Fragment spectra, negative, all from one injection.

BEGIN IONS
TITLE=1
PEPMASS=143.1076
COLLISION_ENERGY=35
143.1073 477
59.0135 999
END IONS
Likely formula C8H16O2 ([M-H]-, ion C8H15O2-). Estimated probability 0.73. Retention time: 2.9 min.
Chance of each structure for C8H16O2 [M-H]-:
  0.25 Hexyl acetate, CCCCCCOC(C)=O
  0.75 not listed

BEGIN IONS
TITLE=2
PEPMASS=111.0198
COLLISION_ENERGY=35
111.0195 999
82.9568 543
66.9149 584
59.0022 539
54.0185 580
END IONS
The ion is C4H3N2O2-. This scan alone may not settle the call. Some main peaks are unassigned, so the spectrum may be mixed. The spectrum may be mixed. Retention time: 2.8 min.

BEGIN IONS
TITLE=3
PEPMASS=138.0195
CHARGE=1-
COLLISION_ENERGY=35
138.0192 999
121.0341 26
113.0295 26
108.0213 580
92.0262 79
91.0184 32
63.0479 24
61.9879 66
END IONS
The ion is C6H4NO3-. Retention time: 3.0 min.

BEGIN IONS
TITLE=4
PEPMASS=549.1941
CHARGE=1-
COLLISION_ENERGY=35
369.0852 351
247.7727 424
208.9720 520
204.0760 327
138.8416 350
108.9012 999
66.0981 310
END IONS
The ion is C22H33N2O14-. Another ion of the same compound would help confirm this. Some main peaks are unassigned, so the spectrum may be mixed. Retention time: 2.9 min.

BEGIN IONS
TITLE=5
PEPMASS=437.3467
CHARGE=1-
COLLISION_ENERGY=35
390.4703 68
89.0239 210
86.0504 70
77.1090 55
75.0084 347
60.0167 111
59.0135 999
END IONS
Best ion formula, uncertain: C26H46NO4-. The selected precursor is its M+1 isotope peak. Estimated probability 0.85. Retention time: 3.0 min.

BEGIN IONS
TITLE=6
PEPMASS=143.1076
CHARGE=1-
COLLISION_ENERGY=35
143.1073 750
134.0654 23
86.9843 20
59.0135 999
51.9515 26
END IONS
Likely formula C8H16O2 ([M-H]-, ion C8H15O2-). Estimated probability 0.78. Retention time: 2.9 min.
Chance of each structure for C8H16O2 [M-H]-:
  0.25 Hexyl acetate, CCCCCCOC(C)=O
  0.75 not listed

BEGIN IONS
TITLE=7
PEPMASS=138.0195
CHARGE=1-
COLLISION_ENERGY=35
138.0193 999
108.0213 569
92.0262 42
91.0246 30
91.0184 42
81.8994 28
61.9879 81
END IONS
The ion is C6H4NO3-. Retention time: 2.8 min.

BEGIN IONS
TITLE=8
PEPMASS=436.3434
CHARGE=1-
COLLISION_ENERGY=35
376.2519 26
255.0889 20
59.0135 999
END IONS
Best ion formula, uncertain: C26H46NO4-. Estimated probability 0.87. Retention time: 3.0 min.

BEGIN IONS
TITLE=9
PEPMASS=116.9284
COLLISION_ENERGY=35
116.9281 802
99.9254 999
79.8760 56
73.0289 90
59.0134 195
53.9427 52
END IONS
No formula scored well. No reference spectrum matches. Retention time: 2.8 min.

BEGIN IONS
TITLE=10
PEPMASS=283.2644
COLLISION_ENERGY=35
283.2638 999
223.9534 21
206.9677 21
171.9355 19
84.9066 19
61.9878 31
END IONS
Best ion formula, uncertain: C18H35O2-. Retention time: 2.9 min.

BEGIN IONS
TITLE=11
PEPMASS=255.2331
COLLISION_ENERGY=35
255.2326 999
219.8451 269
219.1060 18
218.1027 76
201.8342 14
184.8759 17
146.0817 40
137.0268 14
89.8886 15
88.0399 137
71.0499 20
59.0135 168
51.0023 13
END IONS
Peaks explained: 71.0499 C4H7O-, 59.0135 C2H3O2-. Best ion formula, uncertain: C16H31O2-. May be an in-source fragment. Retention time: 2.8 min.

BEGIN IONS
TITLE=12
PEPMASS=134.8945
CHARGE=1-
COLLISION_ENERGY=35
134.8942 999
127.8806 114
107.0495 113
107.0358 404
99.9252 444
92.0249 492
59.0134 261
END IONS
No formula scored well. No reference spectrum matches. Retention time: 2.9 min.

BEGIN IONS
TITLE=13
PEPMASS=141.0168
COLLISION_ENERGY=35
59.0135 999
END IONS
Tentative formulas, best first: C4H4F3O2-, score 0.85. If right, neutral C4H5F3O2, [M-H]-. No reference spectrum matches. Retention time: 3.0 min.

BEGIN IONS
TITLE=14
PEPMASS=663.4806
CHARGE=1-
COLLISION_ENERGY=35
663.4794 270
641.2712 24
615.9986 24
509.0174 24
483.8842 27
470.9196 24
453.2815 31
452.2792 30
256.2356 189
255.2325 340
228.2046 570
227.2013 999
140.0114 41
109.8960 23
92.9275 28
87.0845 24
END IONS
Lipid PE 30:0 (C35H70NO8P, [M-H]-); chains and positions are not fixed. The selected precursor is its M+1 isotope peak. Estimated probability 0.92. Retention time: 2.8 min.

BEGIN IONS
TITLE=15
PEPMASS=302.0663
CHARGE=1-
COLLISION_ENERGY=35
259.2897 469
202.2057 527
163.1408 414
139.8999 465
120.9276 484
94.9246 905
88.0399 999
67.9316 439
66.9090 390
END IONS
Best ion formula, uncertain: C10H13ClN5O4-. This scan alone may not settle the call. Some main peaks are unassigned, so the spectrum may be mixed. Retention time: 2.8 min.

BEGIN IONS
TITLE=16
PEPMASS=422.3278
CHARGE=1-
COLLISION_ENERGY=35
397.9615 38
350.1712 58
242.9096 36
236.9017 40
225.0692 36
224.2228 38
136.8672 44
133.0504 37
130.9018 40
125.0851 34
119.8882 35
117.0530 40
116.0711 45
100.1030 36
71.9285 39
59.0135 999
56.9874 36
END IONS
Best ion formula, uncertain: C25H44NO4-. This scan alone may not settle the call. Estimated probability 0.84. Retention time: 2.9 min.

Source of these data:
Organism or sample type: Vibrio cholerae
MS platform: Thermo Fusion Orbitrap
Sample: method: hilic neg; material: bacterial cells; strain: N16961 background; genotype: wild type; sample source: Bacterial origin
Dataset: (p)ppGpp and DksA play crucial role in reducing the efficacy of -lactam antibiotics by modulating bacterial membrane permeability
